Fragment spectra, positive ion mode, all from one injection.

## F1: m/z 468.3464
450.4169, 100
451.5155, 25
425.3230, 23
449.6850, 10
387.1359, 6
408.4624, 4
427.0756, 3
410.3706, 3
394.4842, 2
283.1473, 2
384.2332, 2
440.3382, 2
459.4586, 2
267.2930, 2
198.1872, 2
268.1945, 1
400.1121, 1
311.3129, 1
Tentative composition C23H51NO6P+. This scan alone may not settle the call. Some main peaks are unassigned, so the spectrum may be mixed. RT = 642 s

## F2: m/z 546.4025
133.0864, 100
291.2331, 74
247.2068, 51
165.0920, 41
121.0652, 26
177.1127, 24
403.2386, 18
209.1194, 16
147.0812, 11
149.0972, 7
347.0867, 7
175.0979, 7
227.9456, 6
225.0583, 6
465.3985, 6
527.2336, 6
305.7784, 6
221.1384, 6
[M+NH4]+ of C29H52O8; a weak lead is CCCCCCCCCc1ccc(OCCOCCOCCOCCOCCOCCOCCO)cc1 or something close to it. RT = 644 s.
Candidates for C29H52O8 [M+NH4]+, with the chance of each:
- CCCCCCCCCc1ccc(OCCOCCOCCOCCOCCOCCOCCO)cc1: 0.21
- CCCCCCC(C)(C)c1ccc(OCCOCCOCCOCCOCCOCCOCCO)cc1: 0.17
- other: 0.62
Peak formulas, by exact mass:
- m/z 121.0652 C8H9O+
- m/z 147.0812 C10H11O+
- m/z 149.0972 C10H13O+
- m/z 165.0920 C10H13O2+
- m/z 175.0979 C8H15O4+
- m/z 247.2068 C17H27O+
- m/z 291.2331 C19H31O2+

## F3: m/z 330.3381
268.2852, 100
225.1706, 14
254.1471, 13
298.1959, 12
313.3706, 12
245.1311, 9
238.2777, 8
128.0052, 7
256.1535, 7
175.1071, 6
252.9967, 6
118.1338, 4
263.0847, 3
Tentative composition C20H44NO2+. Some main peaks are unassigned, so the spectrum may be mixed. RT = 646 s

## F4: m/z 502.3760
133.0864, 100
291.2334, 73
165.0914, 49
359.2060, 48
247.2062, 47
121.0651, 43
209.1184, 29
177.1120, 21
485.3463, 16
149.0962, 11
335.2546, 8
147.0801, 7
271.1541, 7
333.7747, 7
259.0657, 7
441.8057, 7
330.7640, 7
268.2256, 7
Fragments with one fitting formula: 133.0864 C6H13O3+, 121.0651 C8H9O+. Commonly read as 133.0864 (polyethylene glycol unit), though other structures fit. Formula: undetermined. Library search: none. RT = 647 s

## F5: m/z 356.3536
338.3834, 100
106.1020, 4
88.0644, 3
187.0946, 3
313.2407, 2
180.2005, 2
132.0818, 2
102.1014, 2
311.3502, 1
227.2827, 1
Tentative composition C22H46NO2+. Some main peaks are unassigned, so the spectrum may be mixed. RT = 656 s

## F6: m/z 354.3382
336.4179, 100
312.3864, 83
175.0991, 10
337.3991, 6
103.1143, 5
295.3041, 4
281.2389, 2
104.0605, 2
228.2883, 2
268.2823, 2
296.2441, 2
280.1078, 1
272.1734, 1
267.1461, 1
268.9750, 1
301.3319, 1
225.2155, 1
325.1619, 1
The ion is C22H44NO2+. This scan alone may not settle the call. Some main peaks are unassigned, so the spectrum may be mixed. RT = 656 s

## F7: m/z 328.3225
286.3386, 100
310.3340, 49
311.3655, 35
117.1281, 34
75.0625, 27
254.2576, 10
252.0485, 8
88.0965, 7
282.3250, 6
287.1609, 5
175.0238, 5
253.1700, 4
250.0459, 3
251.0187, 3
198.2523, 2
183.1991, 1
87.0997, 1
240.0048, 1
The ion is C20H42NO2+. Some main peaks are unassigned, so the spectrum may be mixed. RT = 658 s

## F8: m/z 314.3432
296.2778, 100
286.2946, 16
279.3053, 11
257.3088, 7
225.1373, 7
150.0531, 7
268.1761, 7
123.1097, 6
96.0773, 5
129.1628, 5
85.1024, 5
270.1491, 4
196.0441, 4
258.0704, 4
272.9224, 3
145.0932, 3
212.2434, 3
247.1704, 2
Tentative composition C20H44NO+. Some main peaks are unassigned, so the spectrum may be mixed. RT = 658 s

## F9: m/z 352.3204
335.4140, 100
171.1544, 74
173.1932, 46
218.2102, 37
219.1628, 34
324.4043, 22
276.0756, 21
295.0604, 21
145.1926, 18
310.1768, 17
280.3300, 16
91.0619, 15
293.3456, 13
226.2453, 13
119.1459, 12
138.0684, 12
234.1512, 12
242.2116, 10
Tentative composition C20H43NNaO2+. Another ion of the same compound would help confirm this. Some main peaks are unassigned, so the spectrum may be mixed. RT = 659 s

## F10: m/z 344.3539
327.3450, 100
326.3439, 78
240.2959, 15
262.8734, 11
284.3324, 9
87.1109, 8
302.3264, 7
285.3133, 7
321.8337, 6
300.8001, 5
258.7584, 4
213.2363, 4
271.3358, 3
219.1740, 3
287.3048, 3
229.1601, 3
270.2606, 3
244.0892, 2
Tentative composition C21H46NO2+. Some main peaks are unassigned, so the spectrum may be mixed. RT = 660 s

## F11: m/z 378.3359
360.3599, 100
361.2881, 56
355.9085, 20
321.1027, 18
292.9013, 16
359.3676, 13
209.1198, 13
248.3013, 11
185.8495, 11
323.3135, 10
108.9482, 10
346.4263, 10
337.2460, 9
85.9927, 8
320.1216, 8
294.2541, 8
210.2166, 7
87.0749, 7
The ion is C22H45NNaO2+. Another ion of the same compound would help confirm this. Some main peaks are unassigned, so the spectrum may be mixed. RT = 661 s

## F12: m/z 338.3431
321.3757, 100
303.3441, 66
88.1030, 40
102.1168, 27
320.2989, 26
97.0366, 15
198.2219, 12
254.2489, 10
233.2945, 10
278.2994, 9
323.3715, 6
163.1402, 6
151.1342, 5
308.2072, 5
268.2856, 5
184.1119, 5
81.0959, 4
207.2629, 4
Tentative composition C22H44NO+. This scan alone may not settle the call. Some main peaks are unassigned, so the spectrum may be mixed. RT = 663 s

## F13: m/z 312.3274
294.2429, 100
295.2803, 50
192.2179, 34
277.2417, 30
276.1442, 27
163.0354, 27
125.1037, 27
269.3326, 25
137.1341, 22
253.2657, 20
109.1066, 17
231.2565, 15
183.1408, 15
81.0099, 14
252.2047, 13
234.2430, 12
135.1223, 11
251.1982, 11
Tentative composition C20H42NO+. This scan alone may not settle the call. Some main peaks are unassigned, so the spectrum may be mixed. RT = 663 s

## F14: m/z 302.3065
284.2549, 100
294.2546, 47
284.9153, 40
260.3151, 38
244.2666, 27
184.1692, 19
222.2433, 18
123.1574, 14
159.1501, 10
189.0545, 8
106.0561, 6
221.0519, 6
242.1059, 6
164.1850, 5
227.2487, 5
The ion is C18H40NO2+. Some main peaks are unassigned, so the spectrum may be mixed. RT = 664 s

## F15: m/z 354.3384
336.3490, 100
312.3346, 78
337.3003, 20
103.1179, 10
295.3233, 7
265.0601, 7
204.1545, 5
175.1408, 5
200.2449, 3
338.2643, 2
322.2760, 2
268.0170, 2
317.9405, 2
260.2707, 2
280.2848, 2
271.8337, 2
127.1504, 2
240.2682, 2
Tentative composition C22H44NO2+. Some main peaks are unassigned, so the spectrum may be mixed. RT = 677 s

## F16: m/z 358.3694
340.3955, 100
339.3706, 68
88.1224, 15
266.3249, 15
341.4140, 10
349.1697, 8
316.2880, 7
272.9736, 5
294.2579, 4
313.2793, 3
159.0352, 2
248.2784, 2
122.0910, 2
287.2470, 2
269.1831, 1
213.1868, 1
Tentative composition C22H48NO2+. This scan alone may not settle the call. RT = 681 s

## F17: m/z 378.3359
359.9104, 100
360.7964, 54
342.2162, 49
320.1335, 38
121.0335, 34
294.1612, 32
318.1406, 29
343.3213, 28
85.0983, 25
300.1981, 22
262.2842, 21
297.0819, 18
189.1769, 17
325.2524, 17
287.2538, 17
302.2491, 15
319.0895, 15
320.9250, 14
Tentative composition C22H45NNaO2+. Another ion of the same compound would help confirm this. Some main peaks are unassigned, so the spectrum may be mixed. RT = 682 s

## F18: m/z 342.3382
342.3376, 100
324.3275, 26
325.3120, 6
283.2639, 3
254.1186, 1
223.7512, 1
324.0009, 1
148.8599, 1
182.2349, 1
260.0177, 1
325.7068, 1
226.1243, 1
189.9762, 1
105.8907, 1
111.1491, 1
Tentative composition C21H44NO2+. This scan alone may not settle the call. RT = 683 s.
Peak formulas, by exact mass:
- m/z 283.2639 C18H35O2+ loss of C3H9N
- m/z 324.3275 C21H42NO+ loss of H2O
- m/z 325.3120 C21H41O2+ loss of NH3
- m/z 342.3376 C21H44NO2+ (precursor)

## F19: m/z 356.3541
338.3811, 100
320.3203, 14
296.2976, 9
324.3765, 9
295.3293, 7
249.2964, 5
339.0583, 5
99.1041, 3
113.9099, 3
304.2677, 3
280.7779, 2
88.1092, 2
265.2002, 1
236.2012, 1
Tentative composition C22H46NO2+. Some main peaks are unassigned, so the spectrum may be mixed. RT = 686 s

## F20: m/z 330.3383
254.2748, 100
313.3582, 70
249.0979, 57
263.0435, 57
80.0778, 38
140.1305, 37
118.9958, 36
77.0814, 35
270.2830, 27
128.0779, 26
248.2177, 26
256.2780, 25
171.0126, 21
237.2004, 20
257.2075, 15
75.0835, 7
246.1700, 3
Tentative composition C20H44NO2+. Some main peaks are unassigned, so the spectrum may be mixed. RT = 686 s

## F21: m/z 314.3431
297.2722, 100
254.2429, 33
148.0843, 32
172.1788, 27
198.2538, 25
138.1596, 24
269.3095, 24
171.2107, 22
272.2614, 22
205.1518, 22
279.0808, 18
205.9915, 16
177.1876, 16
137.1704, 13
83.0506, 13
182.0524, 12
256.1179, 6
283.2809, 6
Tentative composition C20H44NO+. This scan alone may not settle the call. Some main peaks are unassigned, so the spectrum may be mixed. RT = 688 s

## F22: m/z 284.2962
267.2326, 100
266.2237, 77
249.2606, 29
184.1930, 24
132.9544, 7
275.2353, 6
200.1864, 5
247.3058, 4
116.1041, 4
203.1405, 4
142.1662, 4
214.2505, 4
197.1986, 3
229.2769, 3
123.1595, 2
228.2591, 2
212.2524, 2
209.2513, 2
Tentative composition C18H38NO+. Some main peaks are unassigned, so the spectrum may be mixed. RT = 692 s

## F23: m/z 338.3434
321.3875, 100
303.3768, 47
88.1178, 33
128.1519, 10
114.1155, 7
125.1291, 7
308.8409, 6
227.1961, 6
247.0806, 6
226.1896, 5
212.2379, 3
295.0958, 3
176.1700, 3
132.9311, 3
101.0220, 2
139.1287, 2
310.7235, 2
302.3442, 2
Tentative composition C22H44NO+. This scan alone may not settle the call. Some main peaks are unassigned, so the spectrum may be mixed. RT = 693 s

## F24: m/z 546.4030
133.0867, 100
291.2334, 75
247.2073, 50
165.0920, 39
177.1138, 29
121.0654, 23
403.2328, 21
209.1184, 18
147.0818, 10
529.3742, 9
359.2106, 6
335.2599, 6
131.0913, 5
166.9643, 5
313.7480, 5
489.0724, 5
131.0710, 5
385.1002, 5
[M+NH4]+ of C29H52O8; a weak lead is CCCCCCCCCc1ccc(OCCOCCOCCOCCOCCOCCOCCO)cc1 or something close to it. RT = 695 s.
Candidates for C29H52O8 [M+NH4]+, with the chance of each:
- CCCCCCCCCc1ccc(OCCOCCOCCOCCOCCOCCOCCO)cc1: 0.21
- CCCCCCC(C)(C)c1ccc(OCCOCCOCCOCCOCCOCCOCCO)cc1: 0.17
- other: 0.62
Peak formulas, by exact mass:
- m/z 121.0654 C8H9O+
- m/z 131.0710 C6H11O3+
- m/z 147.0818 C10H11O+
- m/z 165.0920 C10H13O2+
- m/z 209.1184 C12H17O3+
- m/z 247.2073 C17H27O+
- m/z 291.2334 C19H31O2+
- m/z 529.3742 C29H53O8+ loss of NH3

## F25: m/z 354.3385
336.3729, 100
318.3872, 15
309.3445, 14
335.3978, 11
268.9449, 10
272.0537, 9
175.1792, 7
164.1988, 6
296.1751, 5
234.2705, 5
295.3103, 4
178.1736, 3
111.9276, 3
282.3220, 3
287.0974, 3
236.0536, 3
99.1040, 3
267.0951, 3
Tentative composition C22H44NO2+. This scan alone may not settle the call. Some main peaks are unassigned, so the spectrum may be mixed. RT = 697 s

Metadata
Species: Homo sapiens
Acquired on: LTQ Orbitrap Velos
Study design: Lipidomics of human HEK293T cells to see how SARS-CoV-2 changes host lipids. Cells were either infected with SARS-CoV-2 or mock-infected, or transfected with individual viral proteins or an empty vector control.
Sample metadata: treatment: viral protein NSP13 plasmid; strain: HEK293T; material: cells; time: 48 h
Study: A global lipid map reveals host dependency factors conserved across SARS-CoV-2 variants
